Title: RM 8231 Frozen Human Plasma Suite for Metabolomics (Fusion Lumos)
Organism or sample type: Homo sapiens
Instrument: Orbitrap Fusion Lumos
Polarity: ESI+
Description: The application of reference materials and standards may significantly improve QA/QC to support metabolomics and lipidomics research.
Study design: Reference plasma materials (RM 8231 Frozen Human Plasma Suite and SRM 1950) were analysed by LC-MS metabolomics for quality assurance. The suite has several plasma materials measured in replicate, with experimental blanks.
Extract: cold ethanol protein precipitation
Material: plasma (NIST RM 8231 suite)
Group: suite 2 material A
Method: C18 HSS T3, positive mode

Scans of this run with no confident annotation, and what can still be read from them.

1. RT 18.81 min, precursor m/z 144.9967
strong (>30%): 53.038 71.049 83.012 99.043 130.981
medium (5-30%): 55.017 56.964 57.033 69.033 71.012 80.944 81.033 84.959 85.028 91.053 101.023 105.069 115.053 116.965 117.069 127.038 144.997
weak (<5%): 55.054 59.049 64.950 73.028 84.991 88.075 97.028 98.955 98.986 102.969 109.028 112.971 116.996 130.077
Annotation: Reads as inorganic or metal-containing ion. This scan alone may not settle the call. Estimated probability 0.77.

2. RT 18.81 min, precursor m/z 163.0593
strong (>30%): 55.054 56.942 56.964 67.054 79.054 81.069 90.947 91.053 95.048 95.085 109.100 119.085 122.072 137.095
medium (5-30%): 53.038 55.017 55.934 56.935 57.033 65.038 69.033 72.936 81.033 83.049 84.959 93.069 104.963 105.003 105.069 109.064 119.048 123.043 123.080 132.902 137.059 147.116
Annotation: Ion formula probably C6H11O5+. Some main peaks are unassigned, so the spectrum may be mixed.

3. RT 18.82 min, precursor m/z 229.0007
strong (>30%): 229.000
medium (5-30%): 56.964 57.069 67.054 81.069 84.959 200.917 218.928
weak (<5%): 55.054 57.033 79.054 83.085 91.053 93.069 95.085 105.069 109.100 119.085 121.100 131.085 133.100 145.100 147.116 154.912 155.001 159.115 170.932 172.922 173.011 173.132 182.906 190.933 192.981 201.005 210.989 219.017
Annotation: Reads as inorganic or metal-containing ion. This scan alone may not settle the call. Estimated probability 0.78.
